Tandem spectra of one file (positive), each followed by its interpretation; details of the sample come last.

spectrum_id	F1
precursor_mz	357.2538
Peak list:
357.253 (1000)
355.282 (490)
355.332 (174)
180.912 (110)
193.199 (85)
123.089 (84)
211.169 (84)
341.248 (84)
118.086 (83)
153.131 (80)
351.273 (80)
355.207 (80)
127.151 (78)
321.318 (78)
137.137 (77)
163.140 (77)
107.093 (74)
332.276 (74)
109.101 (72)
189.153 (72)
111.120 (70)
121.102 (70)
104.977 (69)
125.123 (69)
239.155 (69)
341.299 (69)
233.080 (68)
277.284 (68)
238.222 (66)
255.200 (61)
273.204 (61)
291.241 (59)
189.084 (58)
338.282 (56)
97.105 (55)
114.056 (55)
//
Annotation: Low-mass fragments fit 121.102 C9H13+, 118.086 C5H12NO2+, 114.056 C5H8NO2+. No formula scored well. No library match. Eluted at 7.7 min.

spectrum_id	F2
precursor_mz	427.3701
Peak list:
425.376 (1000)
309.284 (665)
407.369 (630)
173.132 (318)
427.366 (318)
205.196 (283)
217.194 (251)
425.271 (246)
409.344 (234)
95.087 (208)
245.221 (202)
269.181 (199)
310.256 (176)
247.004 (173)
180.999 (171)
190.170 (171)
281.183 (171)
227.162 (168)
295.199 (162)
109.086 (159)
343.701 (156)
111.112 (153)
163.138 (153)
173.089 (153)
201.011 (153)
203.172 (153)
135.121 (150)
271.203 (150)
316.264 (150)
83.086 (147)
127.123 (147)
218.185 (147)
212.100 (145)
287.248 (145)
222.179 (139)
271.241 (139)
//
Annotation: Low-mass fragments fit 127.123 C7H15N2+, 95.087 C7H11+, 83.086 C6H11+. No formula scored well. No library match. Eluted at 9.0 min.

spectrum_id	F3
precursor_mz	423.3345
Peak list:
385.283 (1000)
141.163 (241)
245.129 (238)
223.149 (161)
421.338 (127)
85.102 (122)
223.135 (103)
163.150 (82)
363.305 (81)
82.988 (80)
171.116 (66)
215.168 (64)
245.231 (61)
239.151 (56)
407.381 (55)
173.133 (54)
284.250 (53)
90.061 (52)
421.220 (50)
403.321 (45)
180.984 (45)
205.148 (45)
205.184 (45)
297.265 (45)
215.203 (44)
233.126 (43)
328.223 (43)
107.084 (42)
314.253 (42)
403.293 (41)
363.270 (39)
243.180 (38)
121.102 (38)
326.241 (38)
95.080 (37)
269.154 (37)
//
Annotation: Low-mass fragments fit 141.163 C10H21+, 85.102 C6H13+. No formula scored well. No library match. Eluted at 8.1 min.

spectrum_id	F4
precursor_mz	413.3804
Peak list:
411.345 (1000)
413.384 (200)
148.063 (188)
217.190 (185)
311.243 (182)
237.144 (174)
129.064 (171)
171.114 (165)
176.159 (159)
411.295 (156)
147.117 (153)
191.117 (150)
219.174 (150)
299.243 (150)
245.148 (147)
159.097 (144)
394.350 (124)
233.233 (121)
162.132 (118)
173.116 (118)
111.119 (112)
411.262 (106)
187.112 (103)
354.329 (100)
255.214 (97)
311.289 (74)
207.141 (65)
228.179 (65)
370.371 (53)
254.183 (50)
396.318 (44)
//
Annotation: Tentative composition C29H49O+. This scan alone may not settle the call. Much of the strong signal is not assigned to this ion. Eluted at 9.3 min.

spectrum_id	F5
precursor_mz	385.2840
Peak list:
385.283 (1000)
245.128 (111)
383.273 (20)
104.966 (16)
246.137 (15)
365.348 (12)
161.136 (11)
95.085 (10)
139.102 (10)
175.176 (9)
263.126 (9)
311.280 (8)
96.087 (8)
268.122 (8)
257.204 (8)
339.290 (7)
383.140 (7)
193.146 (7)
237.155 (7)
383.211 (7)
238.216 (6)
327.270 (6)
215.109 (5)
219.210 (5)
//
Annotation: Ranked ion formulas (unconfirmed): C24H37N2O2+, score 0.12. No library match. Eluted at 8.1 min.

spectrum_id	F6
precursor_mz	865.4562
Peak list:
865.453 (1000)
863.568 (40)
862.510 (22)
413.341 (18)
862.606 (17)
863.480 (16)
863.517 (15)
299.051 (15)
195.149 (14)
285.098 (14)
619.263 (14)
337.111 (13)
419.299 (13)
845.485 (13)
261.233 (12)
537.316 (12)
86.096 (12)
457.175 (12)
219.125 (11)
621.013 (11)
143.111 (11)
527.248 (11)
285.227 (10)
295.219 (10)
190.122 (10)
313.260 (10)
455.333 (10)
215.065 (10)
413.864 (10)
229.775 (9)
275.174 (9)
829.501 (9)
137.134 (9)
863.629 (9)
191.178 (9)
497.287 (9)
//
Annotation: Low-mass fragments fit 137.134 C10H17+, 86.096 C5H12N+. Possible markers: 86.096 (leucine or isoleucine immonium). No formula scored well. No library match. Eluted at 7.3 min.

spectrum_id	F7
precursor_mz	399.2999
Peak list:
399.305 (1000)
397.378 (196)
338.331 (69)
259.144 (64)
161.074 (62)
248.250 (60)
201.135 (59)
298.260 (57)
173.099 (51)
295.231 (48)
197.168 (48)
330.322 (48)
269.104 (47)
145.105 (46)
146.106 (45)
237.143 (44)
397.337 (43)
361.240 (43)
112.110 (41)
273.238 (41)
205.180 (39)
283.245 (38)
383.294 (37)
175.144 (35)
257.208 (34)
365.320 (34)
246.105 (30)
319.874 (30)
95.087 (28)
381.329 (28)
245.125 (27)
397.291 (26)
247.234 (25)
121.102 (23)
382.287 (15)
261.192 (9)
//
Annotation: Low-mass fragments fit 121.102 C9H13+, 95.087 C7H11+. No formula scored well. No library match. Eluted at 8.4 min.

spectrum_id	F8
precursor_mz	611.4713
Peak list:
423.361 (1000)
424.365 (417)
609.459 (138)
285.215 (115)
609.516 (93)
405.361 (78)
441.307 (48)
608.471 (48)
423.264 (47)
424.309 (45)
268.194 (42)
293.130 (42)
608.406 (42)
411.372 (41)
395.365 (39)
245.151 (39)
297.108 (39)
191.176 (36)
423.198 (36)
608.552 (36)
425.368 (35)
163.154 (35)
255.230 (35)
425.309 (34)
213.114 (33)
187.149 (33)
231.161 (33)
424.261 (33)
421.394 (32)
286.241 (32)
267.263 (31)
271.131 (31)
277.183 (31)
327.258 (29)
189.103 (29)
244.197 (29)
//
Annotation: Likely formula C39H62O5 ([M+H]+, ion C39H63O5+). This scan alone may not settle the call. Eluted at 8.8 min.
Fragment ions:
405.361: C23H49O5+
423.361: C30H47O+

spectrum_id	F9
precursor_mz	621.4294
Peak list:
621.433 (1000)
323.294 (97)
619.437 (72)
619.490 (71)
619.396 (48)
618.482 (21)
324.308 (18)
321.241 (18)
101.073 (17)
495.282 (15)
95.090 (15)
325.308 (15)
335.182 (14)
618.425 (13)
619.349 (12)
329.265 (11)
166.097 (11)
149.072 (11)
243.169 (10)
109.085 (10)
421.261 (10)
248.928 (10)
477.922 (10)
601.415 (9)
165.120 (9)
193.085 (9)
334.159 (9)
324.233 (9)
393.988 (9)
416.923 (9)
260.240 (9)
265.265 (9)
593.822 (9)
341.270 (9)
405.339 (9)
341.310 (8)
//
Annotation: Tentative composition C34H62NaO8+. Another ion of the same compound would help confirm this. Eluted at 8.7 min.

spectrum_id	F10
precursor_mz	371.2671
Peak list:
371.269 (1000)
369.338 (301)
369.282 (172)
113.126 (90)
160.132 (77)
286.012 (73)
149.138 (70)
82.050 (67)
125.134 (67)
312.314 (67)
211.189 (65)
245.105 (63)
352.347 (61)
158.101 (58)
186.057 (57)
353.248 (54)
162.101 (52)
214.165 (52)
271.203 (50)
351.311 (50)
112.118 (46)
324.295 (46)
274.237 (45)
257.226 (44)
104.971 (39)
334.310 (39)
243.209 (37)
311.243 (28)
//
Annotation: Low-mass fragments fit 149.138 C5H17N4O+, 125.134 C9H17+. No formula scored well. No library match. Eluted at 7.9 min.

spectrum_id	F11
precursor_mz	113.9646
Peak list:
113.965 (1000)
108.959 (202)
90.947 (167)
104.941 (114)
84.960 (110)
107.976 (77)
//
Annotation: Reads as iron adduct ion (FeC2H4NO+). This scan alone may not settle the call. Eluted at 10.0 min.

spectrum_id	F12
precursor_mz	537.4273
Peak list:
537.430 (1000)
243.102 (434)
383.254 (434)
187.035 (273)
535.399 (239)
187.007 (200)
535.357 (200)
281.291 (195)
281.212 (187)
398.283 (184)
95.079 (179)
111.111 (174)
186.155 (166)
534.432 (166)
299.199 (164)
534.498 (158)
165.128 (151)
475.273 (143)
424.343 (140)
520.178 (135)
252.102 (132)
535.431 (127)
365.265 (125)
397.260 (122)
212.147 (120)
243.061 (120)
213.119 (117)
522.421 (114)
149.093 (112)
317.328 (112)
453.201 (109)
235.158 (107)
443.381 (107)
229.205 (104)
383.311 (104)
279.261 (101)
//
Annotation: Ranked ion formulas (unconfirmed): C29H62O6P+, score 0.11. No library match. Eluted at 9.0 min.

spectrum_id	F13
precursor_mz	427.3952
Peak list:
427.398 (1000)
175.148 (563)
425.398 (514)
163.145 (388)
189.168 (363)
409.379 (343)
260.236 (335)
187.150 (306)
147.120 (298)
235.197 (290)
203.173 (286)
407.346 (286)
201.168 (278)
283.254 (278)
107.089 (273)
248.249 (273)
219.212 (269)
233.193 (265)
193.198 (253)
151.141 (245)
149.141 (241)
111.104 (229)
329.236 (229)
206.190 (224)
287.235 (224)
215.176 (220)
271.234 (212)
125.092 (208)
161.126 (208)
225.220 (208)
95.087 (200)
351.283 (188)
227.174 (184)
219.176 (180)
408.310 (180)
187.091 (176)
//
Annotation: Tentative composition C30H51O+. This scan alone may not settle the call. Much of the strong signal is not assigned to this ion. Eluted at 9.2 min.

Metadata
Source: Homo sapiens
MS platform: maXis
Study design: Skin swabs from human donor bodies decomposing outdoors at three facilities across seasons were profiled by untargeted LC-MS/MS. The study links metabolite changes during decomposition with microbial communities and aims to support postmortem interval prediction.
Treatment: decomposition of donor body outdoors
Clinical group: deceased
Material: skin swab
Method: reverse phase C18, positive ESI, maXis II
Extract: 80% methanol
Data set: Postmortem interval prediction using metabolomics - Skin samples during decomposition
